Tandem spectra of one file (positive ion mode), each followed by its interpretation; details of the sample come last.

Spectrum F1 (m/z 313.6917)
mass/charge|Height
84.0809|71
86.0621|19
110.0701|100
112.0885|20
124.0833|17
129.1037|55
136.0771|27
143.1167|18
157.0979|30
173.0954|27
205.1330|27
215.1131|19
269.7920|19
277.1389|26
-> Low-mass fragments fit 84.0809 C5H10N+. Commonly read as 84.0809 (lysine or pipecolate immonium), though other structures fit. Formula: undetermined. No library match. It comes off at 2.2 min.

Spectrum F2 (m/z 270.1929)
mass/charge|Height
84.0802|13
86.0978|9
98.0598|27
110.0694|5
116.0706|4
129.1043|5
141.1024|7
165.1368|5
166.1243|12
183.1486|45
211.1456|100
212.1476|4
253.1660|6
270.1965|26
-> Tentatively cyclo(L-Leu-Arg), CC(C)CC1NC(=O)C(CCCNC(=N)N)NC1=O or a related isomer (C12H23N5O2, [M+H]+). Likely class: Carboxylic acids and derivatives. It comes off at 1.6 min.
Candidates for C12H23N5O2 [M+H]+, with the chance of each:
44% cyclo(L-Leu-Arg), CC(C)CC1NC(=O)C(CCCNC(=N)N)NC1=O
7% CCC(C)C1NC(=O)C(CCCNC(=N)N)NC1=O (in silico)
49% none of these
Annotated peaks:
253.1660 C12H21N4O2+ loss of NH3
211.1456 C11H19N2O2+ loss of CH5N3
183.1486 C10H19N2O+ loss of C2H5N3O
141.1024 C7H13N2O+
116.0706 C5H10NO2+
98.0598 C5H8NO+
84.0802 C5H10N+

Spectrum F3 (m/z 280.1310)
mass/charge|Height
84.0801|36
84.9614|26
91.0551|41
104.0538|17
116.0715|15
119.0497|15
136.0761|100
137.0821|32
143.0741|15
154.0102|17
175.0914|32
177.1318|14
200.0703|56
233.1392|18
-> Tentatively asparaginyl-phenylalanine, NC(=O)CC(N)C(=O)NC(Cc1ccccc1)C(=O)O or a related isomer (C13H17N3O4, [M+H]+). This scan alone may not settle the call. It comes off at 1.7 min.
Candidates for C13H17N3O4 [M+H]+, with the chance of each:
22% asparaginyl-phenylalanine, NC(=O)CC(N)C(=O)NC(Cc1ccccc1)C(=O)O
7% NC(=O)C(Cc1ccccc1)NC(=O)C(N)CC(=O)O
3% Phe-Asn, NC(=O)CC(NC(=O)C(N)Cc1ccccc1)C(=O)O
68% none of these
Annotated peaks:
200.0703 C12H10NO2+ loss of CH8N2O2
143.0741 C10H9N+•
136.0761 C8H10NO+
119.0497 C8H7O+
116.0715 C5H10NO2+
91.0551 C7H7+
84.0801 C5H10N+

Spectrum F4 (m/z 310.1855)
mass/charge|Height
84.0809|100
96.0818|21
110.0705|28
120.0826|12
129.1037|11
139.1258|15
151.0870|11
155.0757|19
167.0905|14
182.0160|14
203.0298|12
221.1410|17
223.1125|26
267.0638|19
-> Low-mass fragments fit 96.0818 C6H10N+, 84.0809 C5H10N+. Commonly read as 84.0809 (lysine or pipecolate immonium), though other structures fit. Formula: undetermined. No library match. It comes off at 2.2 min.

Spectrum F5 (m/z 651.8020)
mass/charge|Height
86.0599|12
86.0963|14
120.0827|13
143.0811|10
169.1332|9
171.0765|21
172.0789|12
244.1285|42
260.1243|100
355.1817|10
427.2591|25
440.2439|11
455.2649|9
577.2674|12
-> Low-mass fragments fit 171.0765 C7H11N2O3+, 143.0811 C6H11N2O2+, 86.0963 C5H12N+, 86.0599 C4H8NO+. Formula: undetermined. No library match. It comes off at 2.5 min.

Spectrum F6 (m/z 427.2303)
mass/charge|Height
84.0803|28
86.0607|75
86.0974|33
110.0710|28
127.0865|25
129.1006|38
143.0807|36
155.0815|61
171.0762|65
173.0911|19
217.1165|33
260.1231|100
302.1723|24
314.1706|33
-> Low-mass fragments fit 171.0762 C7H11N2O3+, 110.0710 C5H8N3+, 86.0974 C5H12N+, 86.0607 C4H8NO+, 84.0803 C5H10N+. Commonly read as 110.0710 (histidine immonium), 86.0974 (leucine or isoleucine immonium), 84.0803 (lysine or pipecolate immonium), though other structures fit. Formula: undetermined. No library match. It comes off at 2.3 min.

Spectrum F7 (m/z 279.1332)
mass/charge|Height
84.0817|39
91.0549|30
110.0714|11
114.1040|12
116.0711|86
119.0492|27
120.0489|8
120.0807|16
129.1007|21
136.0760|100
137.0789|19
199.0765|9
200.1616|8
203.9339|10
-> Tentatively tyrosyl-proline, NC(Cc1ccc(O)cc1)C(=O)N1CCCC1C(=O)O or a related isomer (C14H18N2O4, [M+H]+). Likely class: Carboxylic acids and derivatives. It comes off at 1.7 min.
Candidates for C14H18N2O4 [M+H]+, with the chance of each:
20% tyrosyl-proline, NC(Cc1ccc(O)cc1)C(=O)N1CCCC1C(=O)O
80% none of these
Annotated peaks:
199.0765 C13H11O2+ loss of CH8N2O2
136.0760 C8H10NO+
120.0807 C8H10N+
119.0492 C8H7O+
116.0711 C5H10NO2+
91.0549 C7H7+
84.0817 C5H10N+

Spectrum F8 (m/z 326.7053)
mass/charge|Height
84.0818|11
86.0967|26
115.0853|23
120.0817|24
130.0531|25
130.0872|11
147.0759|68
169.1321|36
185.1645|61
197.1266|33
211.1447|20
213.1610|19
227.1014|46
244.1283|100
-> Low-mass fragments fit 120.0817 C8H10N+, 86.0967 C5H12N+, 84.0818 C5H10N+. Commonly read as 120.0817 (phenylalanine immonium), 86.0967 (leucine or isoleucine immonium), though other structures fit. Formula: undetermined. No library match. It comes off at 2.5 min.

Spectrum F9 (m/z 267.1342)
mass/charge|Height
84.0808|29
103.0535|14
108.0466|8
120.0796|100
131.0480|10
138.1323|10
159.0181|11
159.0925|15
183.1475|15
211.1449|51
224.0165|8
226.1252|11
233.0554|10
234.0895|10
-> Tentative composition C13H19N2O4+. It comes off at 1.9 min.

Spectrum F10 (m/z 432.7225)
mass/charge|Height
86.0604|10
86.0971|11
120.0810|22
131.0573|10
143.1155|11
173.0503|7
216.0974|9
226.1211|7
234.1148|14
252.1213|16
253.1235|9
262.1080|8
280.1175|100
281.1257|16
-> Low-mass fragments fit 120.0810 C8H10N+, 86.0971 C5H12N+, 86.0604 C4H8NO+. Commonly read as 120.0810 (phenylalanine immonium), though other structures fit. Formula: undetermined. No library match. It comes off at 1.6 min.

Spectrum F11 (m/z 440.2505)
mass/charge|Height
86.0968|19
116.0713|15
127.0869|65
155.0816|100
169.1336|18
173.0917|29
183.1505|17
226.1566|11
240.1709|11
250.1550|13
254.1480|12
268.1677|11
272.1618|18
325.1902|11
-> Tentatively CC(C)CC(NC(=O)C1CCCN1C(=O)CN)C(=O)NCC(=O)N1CCCC1C(=O)O or a related isomer (C20H33N5O6, [M+H]+). Likely class: Polypeptides. It comes off at 2.4 min.
Candidates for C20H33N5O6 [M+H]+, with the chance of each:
39% CC(C)CC(NC(=O)C1CCCN1C(=O)CN)C(=O)NCC(=O)N1CCCC1C(=O)O
15% CCC(C)C(NC(=O)C1CCCN1C(=O)CN)C(=O)NCC(=O)N1CCCC1C(=O)O
46% none of these
Annotated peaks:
272.1618 C12H22N3O4+
268.1677 C15H24O4+•
250.1550 C13H20N3O2+
240.1709 C12H22N3O2+
183.1505 C10H19N2O+
173.0917 C7H13N2O3+
169.1336 C9H17N2O+
155.0816 C7H11N2O2+
127.0869 C6H11N2O+
116.0713 C5H10NO2+
86.0968 C5H12N+

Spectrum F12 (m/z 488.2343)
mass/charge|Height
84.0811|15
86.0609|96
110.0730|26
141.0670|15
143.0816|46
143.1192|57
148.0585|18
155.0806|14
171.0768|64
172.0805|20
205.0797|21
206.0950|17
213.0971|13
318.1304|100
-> Likely formula C20H33N5O9 ([M+H]+, ion C20H34N5O9+). It comes off at 2.2 min.
Candidates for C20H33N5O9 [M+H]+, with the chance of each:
25% CC(C)CC(NC(=O)CN)C(=O)N1CC(O)CC1C(=O)NCC(=O)NC(CCC(=O)O)C(=O)O
3% CCC(C)C(NC(=O)CN)C(=O)N1CC(O)CC1C(=O)NCC(=O)NC(CCC(=O)O)C(=O)O (in silico)
72% none of these
Annotated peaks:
318.1304 C12H20N3O7+
213.0971 C7H17O7+
206.0950 C12H14O3+•
171.0768 C7H11N2O3+
155.0806 C5H9N5O+•
143.0816 C6H11N2O2+
141.0670 C6H9N2O2+
86.0609 C4H8NO+
84.0811 C5H10N+

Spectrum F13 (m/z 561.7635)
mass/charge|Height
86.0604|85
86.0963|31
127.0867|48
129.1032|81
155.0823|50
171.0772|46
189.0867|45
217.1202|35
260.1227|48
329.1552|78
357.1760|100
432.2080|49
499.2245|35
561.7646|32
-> Low-mass fragments fit 129.1032 C6H13N2O+, 86.0963 C5H12N+, 86.0604 C4H8NO+. Commonly read as 86.0963 (leucine or isoleucine immonium), though other structures fit. Formula: undetermined. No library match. It comes off at 2.3 min.

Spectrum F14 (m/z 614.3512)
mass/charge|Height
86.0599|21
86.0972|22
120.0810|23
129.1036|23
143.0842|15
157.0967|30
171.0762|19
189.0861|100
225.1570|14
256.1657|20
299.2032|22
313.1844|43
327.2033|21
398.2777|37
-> Likely formula C27H47N7O9 ([M+H]+, ion C27H48N7O9+). It comes off at 2.5 min.
Annotated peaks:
299.2032 C9H27N6O5+
256.1657 C12H22N3O3+
225.1570 C7H21N4O4+
171.0762 C7H11N2O3+
157.0967 C7H13N2O2+
120.0810 C8H10N+
86.0972 C5H12N+
86.0599 C4H8NO+

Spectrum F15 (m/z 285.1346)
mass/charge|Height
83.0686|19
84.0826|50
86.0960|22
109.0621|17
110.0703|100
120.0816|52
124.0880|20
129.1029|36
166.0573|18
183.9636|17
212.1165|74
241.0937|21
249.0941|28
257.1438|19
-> Tentative composition C15H17N4O2+. This scan alone may not settle the call. It comes off at 1.8 min.

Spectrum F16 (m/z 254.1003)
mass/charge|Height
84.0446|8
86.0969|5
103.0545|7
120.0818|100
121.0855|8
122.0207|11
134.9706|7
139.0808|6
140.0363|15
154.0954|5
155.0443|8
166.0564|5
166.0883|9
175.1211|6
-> Low-mass fragments fit 103.0545 C8H7+, 86.0969 C5H12N+, 84.0446 C4H6NO+. Formula: undetermined. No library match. It comes off at 1.8 min.

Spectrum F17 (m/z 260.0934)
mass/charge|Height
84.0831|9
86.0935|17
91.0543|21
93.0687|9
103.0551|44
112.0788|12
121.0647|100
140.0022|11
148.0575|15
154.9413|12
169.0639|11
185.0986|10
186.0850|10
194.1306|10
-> Tentative composition C14H14NO4+. This scan alone may not settle the call. It comes off at 1.8 min.
Annotated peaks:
121.0647 C8H9O+
103.0551 C8H7+
91.0543 C7H7+

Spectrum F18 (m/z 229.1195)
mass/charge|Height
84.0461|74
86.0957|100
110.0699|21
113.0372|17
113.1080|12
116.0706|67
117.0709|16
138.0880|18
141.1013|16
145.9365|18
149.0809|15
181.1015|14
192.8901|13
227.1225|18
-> Ion formula C10H17N2O4+; adduct and structure open. This scan alone may not settle the call. It comes off at 2.1 min.

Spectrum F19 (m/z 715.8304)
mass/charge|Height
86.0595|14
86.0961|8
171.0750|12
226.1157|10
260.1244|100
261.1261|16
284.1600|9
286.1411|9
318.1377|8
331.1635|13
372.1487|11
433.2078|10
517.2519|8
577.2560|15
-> Low-mass fragments fit 86.0961 C5H12N+, 86.0595 C4H8NO+. Formula: undetermined. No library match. It comes off at 2.5 min.

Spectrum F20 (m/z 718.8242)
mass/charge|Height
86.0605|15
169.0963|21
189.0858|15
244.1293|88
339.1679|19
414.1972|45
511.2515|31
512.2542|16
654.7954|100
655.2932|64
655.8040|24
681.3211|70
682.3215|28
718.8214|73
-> Low-mass fragments fit 86.0605 C4H8NO+. Formula: undetermined. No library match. It comes off at 2.2 min.

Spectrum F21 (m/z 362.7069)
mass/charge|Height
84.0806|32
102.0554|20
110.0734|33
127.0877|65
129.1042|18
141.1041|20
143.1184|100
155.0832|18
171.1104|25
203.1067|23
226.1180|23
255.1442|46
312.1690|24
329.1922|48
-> Low-mass fragments fit 143.1184 C7H15N2O+, 127.0877 C6H11N2O+, 102.0554 C4H8NO2+, 84.0806 C5H10N+. Commonly read as 84.0806 (lysine or pipecolate immonium), though other structures fit. Formula: undetermined. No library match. It comes off at 2.2 min.

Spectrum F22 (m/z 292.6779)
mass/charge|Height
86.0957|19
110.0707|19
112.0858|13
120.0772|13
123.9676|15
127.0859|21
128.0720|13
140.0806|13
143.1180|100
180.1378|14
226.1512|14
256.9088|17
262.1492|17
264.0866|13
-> Low-mass fragments fit 86.0957 C5H12N+. Commonly read as 86.0957 (leucine or isoleucine immonium), though other structures fit. Formula: undetermined. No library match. It comes off at 1.8 min.

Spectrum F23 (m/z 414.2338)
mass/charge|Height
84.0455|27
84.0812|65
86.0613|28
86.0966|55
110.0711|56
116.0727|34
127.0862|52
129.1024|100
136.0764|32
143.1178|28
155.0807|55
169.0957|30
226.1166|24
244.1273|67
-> Likely formula C18H31N5O6 ([M+H]+, ion C18H32N5O6+). Likely class: Polypeptides. This scan alone may not settle the call. It comes off at 2.3 min.
Annotated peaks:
169.0957 C6H11N5O+•
155.0807 C5H9N5O+•
143.1178 C7H15N2O+
136.0764 C8H10NO+
129.1024 C6H13N2O+
127.0862 C6H11N2O+
110.0711 C5H8N3+
86.0966 C5H12N+
84.0812 C5H10N+
84.0455 C4H6NO+

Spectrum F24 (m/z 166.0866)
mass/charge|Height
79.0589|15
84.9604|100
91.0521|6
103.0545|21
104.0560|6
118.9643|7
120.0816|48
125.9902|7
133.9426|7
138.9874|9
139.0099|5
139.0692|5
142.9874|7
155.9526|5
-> Tentative composition C9H12NO2+. This scan alone may not settle the call. Some main peaks are unassigned, so the spectrum may be mixed. It comes off at 1.8 min.

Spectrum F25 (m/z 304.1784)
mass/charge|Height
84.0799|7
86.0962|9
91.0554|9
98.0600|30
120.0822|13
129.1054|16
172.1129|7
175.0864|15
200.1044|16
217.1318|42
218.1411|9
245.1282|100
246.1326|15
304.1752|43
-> Likely N=C(N)NCCCC1NC(=O)C(Cc2ccccc2)NC1=O or a close isomer (C15H21N5O2, [M+H]+). Likely class: Carboxylic acids and derivatives. It comes off at 1.9 min.
Candidates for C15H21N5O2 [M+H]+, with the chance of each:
73% N=C(N)NCCCC1NC(=O)C(Cc2ccccc2)NC1=O
27% none of these
Annotated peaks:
304.1752 precursor
245.1282 C14H17N2O2+ loss of CH5N3
218.1411 C11H16N5+ loss of C4H6O2
217.1318 C11H15N5+•
175.0864 C10H11N2O+
172.1129 C12H14N+
98.0600 C5H8NO+
86.0962 C5H12N+
84.0799 C5H10N+

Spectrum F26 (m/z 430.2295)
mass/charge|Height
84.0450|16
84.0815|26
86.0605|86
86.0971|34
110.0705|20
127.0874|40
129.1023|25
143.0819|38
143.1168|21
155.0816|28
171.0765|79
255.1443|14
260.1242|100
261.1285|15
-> Tentative composition C18H32N5O7+. It comes off at 2.3 min.
Annotated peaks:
260.1242 C10H18N3O5+
171.0765 C7H11N2O3+
155.0816 C7H11N2O2+
143.0819 C6H11N2O2+
129.1023 C6H13N2O+
127.0874 C6H11N2O+
110.0705 C5H8N3+
86.0971 C5H12N+
86.0605 C4H8NO+
84.0815 C5H10N+
84.0450 C4H6NO+

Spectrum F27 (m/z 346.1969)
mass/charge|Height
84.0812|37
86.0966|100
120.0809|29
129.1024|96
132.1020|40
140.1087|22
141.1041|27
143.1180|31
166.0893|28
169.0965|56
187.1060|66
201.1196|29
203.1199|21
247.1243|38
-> Ion formula C15H28N3O6+; adduct and structure open. It comes off at 2.4 min.

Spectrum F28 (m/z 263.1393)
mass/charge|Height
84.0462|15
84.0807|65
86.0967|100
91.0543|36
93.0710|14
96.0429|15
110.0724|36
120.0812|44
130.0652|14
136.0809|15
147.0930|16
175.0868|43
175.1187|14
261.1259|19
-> Likely formula C14H18N2O3 ([M+H]+, ion C14H19N2O3+). It comes off at 2.3 min.
Annotated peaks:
175.0868 C10H11N2O+ loss of C4H8O2
130.0652 C9H8N+
120.0812 C8H10N+
93.0710 C7H9+
91.0543 C7H7+
86.0967 C5H12N+
84.0807 C5H10N+

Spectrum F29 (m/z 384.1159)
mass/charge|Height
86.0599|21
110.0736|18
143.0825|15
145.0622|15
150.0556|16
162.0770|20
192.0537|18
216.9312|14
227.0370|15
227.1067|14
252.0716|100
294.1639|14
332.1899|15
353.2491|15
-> [M+H]+ of C14H17N5O8; best candidate, uncertain: S-N6-succinyladenosine, O=C(O)CC(Nc1ncnc2c1ncn2C1OC(CO)C(O)C1O)C(=O)O. It comes off at 1.7 min.
Candidates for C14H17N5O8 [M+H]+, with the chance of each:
51% S-N6-succinyladenosine, O=C(O)CC(Nc1ncnc2c1ncn2C1OC(CO)C(O)C1O)C(=O)O
49% none of these
Annotated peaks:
252.0716 C8H14NO8+
227.1067 C13H13N3O+•
192.0537 C9H8N2O3+•
150.0556 C8H8NO2+
143.0825 C6H11N2O2+
86.0599 C4H8NO+

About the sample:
Instrument: maXis
This injection: run type: medium control; time: 72 h anaerobic incubation; method: polar C18 reverse phase, positive ESI, maXis Q-ToF; medium: fecal culture medium with bile salts; extract: methanol; strain: Prevotella melaninogenica D18
Study: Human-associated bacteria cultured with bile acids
